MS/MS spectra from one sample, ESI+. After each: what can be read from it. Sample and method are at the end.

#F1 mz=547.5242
69.071 26 C5H9+
81.071 68 C6H9+
83.086 29 C6H11+
95.086 43 C7H11+
109.102 32 C8H13+
121.102 20 C9H13+
123.117 23 C9H15+
149.133 26 C11H17+
159.117 18 C12H15+
547.525 100 precursor
Result: Ion formula probably C40H67+. This ion alone may not settle the call. RT 36.0 min.

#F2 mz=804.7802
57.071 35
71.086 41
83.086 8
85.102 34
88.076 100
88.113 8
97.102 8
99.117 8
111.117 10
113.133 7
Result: Small ions: 113.133 C8H17+, 111.117 C8H15+, 99.117 C7H15+, 97.102 C7H13+, 88.113 C5H14N+, 88.076 C4H10NO+, 85.102 C6H13+, 83.086 C6H11+. RT 36.0 min.

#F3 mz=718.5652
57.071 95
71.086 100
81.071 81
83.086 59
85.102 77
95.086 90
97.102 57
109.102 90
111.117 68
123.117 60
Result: Small ions: 123.117 C9H15+, 111.117 C8H15+, 109.102 C8H13+, 97.102 C7H13+, 95.086 C7H11+, 85.102 C6H13+, 83.086 C6H11+, 81.071 C6H9+. RT 36.1 min.

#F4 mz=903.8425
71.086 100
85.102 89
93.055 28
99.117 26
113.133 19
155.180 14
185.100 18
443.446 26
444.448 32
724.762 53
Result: Small ions: 155.180 C11H23+, 113.133 C8H17+, 99.117 C7H15+, 93.055 C3H9O3+, 85.102 C6H13+. RT 36.1 min.

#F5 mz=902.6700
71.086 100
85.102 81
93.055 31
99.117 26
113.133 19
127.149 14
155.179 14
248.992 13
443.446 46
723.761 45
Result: Ion C47H99O11P2+, likely [M+H]+ of C47H98O11P2; structure open. What was isolated is the M+1 isotope of that ion. RT 36.1 min.

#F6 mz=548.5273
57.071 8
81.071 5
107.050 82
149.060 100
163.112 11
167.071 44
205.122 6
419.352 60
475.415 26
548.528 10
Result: Small ions: 107.050 C7H7O+, 81.071 C6H9+. RT 36.2 min.

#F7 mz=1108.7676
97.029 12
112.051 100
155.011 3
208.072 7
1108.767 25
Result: Small ions: 112.051 C4H6N3O+, 97.029 C5H5O2+. RT 36.2 min.

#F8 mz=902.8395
71.086 100 C5H11+
85.102 90 C6H13+
93.055 35 C3H9O3+
99.117 29 C7H15+
113.133 23 C8H17+
127.148 16 C9H19+
141.164 17 C10H21+
155.180 15 C11H23+
443.446 51
723.760 58
Result: Ion formula probably C54H112NO8+. RT 36.2 min.
Possible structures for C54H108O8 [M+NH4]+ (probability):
  7% CC(C)CCCC(C)CCCC(C)CCCC(C)CCCC(C)CCOCC(COC1OC(CO)C(O)C(O)C1O)OCCC(C)CCCC(C)CCCC(C)CCCC(C)C (in silico)
  5% CC(C)CCCC(C)CCCC(C)CCCC(C)CCCC(C)CCOC(COCCC(C)CCCC(C)CCCC(C)CCCC(C)C)COC1OC(CO)C(O)C(O)C1O (in silico)
  88% something else

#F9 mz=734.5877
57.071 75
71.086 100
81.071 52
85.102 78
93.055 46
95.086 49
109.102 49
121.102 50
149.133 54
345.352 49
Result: Small ions: 149.133 C11H17+, 121.102 C9H13+, 109.102 C8H13+, 95.086 C7H11+, 93.055 C3H9O3+, 85.102 C6H13+, 81.071 C6H9+, 71.086 C5H11+. RT 36.3 min.

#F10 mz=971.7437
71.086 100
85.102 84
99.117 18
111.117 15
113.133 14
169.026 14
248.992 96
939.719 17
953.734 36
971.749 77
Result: Neutral losses: CH4O to 939.719. Small ions: 113.133 C8H17+, 111.117 C8H15+, 99.117 C7H15+, 85.102 C6H13+, 71.086 C5H11+. RT 36.3 min.

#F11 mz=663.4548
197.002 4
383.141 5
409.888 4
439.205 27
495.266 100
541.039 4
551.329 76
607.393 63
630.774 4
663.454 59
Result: [M+H]+ of C42H63O4P, probably Tris(2,4-di-tert-butylphenyl)phosphate, CC(C)(C)c1ccc(OP(=O)(Oc2ccc(C(C)(C)C)cc2C(C)(C)C)Oc2ccc(C(C)(C)C)cc2C(C)(C)C)c(C(C)(C)C)c1. RT 36.3 min.

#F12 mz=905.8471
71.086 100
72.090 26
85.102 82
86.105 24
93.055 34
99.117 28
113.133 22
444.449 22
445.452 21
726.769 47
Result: Small ions: 113.133 C8H17+, 99.117 C7H15+, 93.055 C3H9O3+, 85.102 C6H13+, 71.086 C5H11+. RT 36.3 min.

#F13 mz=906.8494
71.086 100 C5H11+
72.090 28
85.102 76 C6H13+
86.105 23
93.055 33 C3H9O3+
99.117 22 C7H15+
444.450 19
445.452 24
446.455 18
727.772 40 C51H99O+
Result: Ion formula probably C57H112NO6+. RT 36.3 min.

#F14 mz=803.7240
57.071 87 C4H9+
71.086 100 C5H11+
83.086 14 C6H11+
85.102 77 C6H13+
97.102 17 C7H13+
99.117 21 C7H15+
111.117 17 C8H15+
113.133 14 C8H17+
523.414 15 C28H60O6P+
803.724 40 precursor
Result: Ion formula probably C48H100O6P+. RT 36.4 min.

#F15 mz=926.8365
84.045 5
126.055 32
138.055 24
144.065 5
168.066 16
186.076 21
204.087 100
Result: Small ions: 168.066 C8H10NO3+, 138.055 C7H8NO2+, 126.055 C6H8NO2+. RT 36.4 min.

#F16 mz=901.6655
71.086 100 C5H11+
85.102 86 C6H13+
93.055 30 C3H9O3+
99.117 28 C7H15+
113.133 20 C8H17+
127.148 15 C9H19+
141.164 14 C10H21+
155.180 12 C11H23+
443.446 52
723.760 60
Result: Ion formula probably C47H99O11P2+. RT 36.4 min.
Possible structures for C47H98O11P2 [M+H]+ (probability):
  17% PGP-Me, COP(=O)(O)OCC(O)COP(=O)(O)OCC(COCCC(C)CCCC(C)CCCC(C)CCCC(C)C)OCCC(C)CCCC(C)CCCC(C)CCCC(C)C
  83% something else

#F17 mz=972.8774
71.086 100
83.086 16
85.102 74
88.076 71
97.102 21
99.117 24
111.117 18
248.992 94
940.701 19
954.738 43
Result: Small ions: 111.117 C8H15+, 99.117 C7H15+, 97.102 C7H13+, 88.076 C4H10NO+, 85.102 C6H13+, 83.086 C6H11+. RT 36.4 min.

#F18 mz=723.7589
57.071 88 C4H9+
71.086 100 C5H11+
75.045 8 C3H7O2+
83.086 9 C6H11+
85.102 85 C6H13+
93.055 24 C3H9O3+
99.117 25 C7H15+
113.133 12 C8H17+
127.148 11 C9H19+
141.164 12 C10H21+
Result: Ion C48H99O3+, likely [M+H]+ of C48H98O3; structure open. RT 36.4 min.
Possible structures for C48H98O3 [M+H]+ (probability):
  8% CC(C)CCCC(C)CCCC(C)CCCC(C)CCCC(C)CCOC(CO)COCCC(C)CCCC(C)CCCC(C)CCCC(C)C
  3% CC(C)CCCC(C)CCCC(C)CCCC(C)CCCC(C)CCOCC(CO)OCCC(C)CCCC(C)CCCC(C)CCCC(C)C (in silico)
  89% something else

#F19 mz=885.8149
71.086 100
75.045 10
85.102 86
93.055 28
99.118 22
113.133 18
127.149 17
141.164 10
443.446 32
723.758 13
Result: Small ions: 141.164 C10H21+, 127.149 C9H19+, 113.133 C8H17+, 99.118 C7H15+, 93.055 C3H9O3+, 85.102 C6H13+, 75.045 C3H7O2+. RT 36.4 min.

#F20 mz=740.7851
57.071 84 C4H9+
71.086 100 C5H11+
85.102 81 C6H13+
93.055 28 C3H9O3+
99.117 23 C7H15+
113.133 17 C8H17+
127.148 16 C9H19+
141.164 14 C10H21+
443.447 34 C28H59O3+
723.762 13 C48H99O3+ loss of NH3
Result: Ion C48H102NO3+, likely [M+NH4]+ of C48H98O3; structure open. RT 36.4 min.

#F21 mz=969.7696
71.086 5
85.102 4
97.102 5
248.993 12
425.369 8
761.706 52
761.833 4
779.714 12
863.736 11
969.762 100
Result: Small ions: 97.102 C7H13+, 85.102 C6H13+. RT 36.4 min.

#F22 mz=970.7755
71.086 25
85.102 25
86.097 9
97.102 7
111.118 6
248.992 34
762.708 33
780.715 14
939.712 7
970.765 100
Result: Small ions: 111.118 C8H15+, 97.102 C7H13+, 86.097 C5H12N+, 85.102 C6H13+. RT 36.5 min.

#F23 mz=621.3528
57.071 19 C4H9+
71.086 21 C5H11+
85.102 16 C6H13+
113.000 12 CH6O4P+
155.011 26 C3H8O5P+
169.026 30 C4H10O5P+
187.037 9 C4H12O6P+
248.992 100
603.343 9
621.351 20 precursor
Result: Ion C27H59O11P2+, likely [M+H]+ of C27H58O11P2; structure open. RT 36.5 min.

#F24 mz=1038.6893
97.029 15 C5H5O2+
112.051 100 C4H6N3O+
195.026 5 C4H7N2O7+
208.072 6
212.942 5
341.212 5
379.858 5
911.643 5
992.733 8
1038.680 19
Result: Tentatively CDP-2,3-bis-O-(phytanyl)-glycerol, CC(C)CCCC(C)CCCC(C)CCCC(C)CCOCC(COP(=O)(O)OP(=O)(O)OCC1OC(n2ccc(N)nc2=O)C(O)C1O)OCCC(C)CCCC(C)CCCC(C)CCCC(C)C or a related isomer (C52H101N3O13P2, [M+H]+). RT 36.6 min.
Possible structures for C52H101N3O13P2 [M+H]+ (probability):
  29% CDP-2,3-bis-O-(phytanyl)-glycerol, CC(C)CCCC(C)CCCC(C)CCCC(C)CCOCC(COP(=O)(O)OP(=O)(O)OCC1OC(n2ccc(N)nc2=O)C(O)C1O)OCCC(C)CCCC(C)CCCC(C)CCCC(C)C
  71% something else

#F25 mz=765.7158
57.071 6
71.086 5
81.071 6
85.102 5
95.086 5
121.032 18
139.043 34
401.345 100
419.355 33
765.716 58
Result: Small ions: 95.086 C7H11+, 81.071 C6H9+. RT 36.6 min.

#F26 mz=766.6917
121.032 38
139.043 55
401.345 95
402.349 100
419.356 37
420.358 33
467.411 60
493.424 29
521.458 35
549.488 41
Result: Ion formula probably C47H92NO6+. RT 36.7 min.

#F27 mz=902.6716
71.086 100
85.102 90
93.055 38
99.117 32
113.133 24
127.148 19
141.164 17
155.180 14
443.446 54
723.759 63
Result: Ion C47H99O11P2+, likely [M+H]+ of C47H98O11P2; structure open. What was isolated is the M+1 isotope of that ion. RT 36.8 min.

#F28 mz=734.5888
57.071 67 C4H9+
71.086 79 C5H11+
81.071 100 C6H9+
83.086 40 C6H11+
85.102 55 C6H13+
95.086 75 C7H11+
97.102 57 C7H13+
109.102 50 C8H13+
111.117 60 C8H15+
123.117 34 C9H15+
Result: Ion C51H76NO2+, likely [M+NH4]+ of C51H72O2; structure open. RT 36.8 min.
Possible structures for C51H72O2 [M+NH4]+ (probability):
  28% MK-8, CC(C)=CCCC(C)=CCCC(C)=CCCC(C)=CCCC(C)=CCCC(C)=CCCC(C)=CCCC(C)=CCC1=C(C)C(=O)c2ccccc2C1=O
  7% CC(C)=CCCC(C)=CCCC(C)=CCCC(C)=CCCC(C)=CCCC(C)=CCCC(C)=CCCC(C)=CCC1=CC(=O)c2c(C)cccc2C1=O
  5% CCC(C)=CCCC(C)=CCCC(C)=CCCC(C)=CCCC(C)=CCCC(C)=CCCC(C)=CCCC(C)=CCC1=CC(=O)c2ccccc2C1=O
  60% something else

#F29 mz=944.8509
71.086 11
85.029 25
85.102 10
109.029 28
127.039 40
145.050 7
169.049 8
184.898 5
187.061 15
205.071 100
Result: Small ions: 127.039 C6H7O3+, 109.029 C6H5O2+, 85.102 C6H13+, 85.029 C4H5O2+, 71.086 C5H11+. RT 36.9 min.

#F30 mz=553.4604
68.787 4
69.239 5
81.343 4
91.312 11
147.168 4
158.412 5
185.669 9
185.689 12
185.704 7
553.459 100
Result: Composition C35H62NaO3+; not identified further. This ion alone may not settle the call. RT 36.9 min.

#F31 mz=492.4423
57.071 6 C4H9+
71.086 6 C5H11+
85.102 5 C6H13+
107.050 100 C7H7O+
149.060 95 C9H9O2+
163.112 10 C11H15O+
167.071 36 C9H11O3+
205.123 6 C13H17O2+
419.352 29
475.415 5
Result: Tentatively octadecyl 3-(3-tert-butyl-4-hydroxyphenyl)propanoate, CCCCCCCCCCCCCCCCCCOC(=O)CCc1ccc(O)c(C(C)(C)C)c1 or a related isomer (C31H54O3, [M+NH4]+). RT 37.0 min.
Possible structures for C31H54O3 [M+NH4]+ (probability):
  41% octadecyl 3-(3-tert-butyl-4-hydroxyphenyl)propanoate, CCCCCCCCCCCCCCCCCCOC(=O)CCc1ccc(O)c(C(C)(C)C)c1
  4% tetradecyl 3-(3,5-ditert-butyl-4-hydroxyphenyl)propanoate, CCCCCCCCCCCCCCOC(=O)CCc1cc(C(C)(C)C)c(O)c(C(C)(C)C)c1
  55% something else

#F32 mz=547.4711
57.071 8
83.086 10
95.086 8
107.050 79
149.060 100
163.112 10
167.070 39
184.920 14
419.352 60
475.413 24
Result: Small ions: 107.050 C7H7O+, 95.086 C7H11+, 83.086 C6H11+, 57.071 C4H9+. RT 37.1 min.

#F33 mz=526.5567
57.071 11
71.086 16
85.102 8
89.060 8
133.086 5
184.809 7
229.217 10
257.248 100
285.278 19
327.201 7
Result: Small ions: 89.060 C4H9O2+, 85.102 C6H13+. RT 37.2 min.

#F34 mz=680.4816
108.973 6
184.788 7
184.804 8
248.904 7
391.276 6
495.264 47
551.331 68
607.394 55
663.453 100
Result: Composition C42H67NO4P+; not identified further. This ion alone may not settle the call. RT 37.2 min.

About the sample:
Source: Halapricum desulfurican
MS platform: Q Exactive
Study design: Intact polar lipids of haloarchaea isolated from hypersaline lakes were profiled by LC-MS/MS. Each species or strain was run once, so the design compares organisms without replicates.
Material: archaeal cells, intact polar lipids
Strain: HSR12-1
Study: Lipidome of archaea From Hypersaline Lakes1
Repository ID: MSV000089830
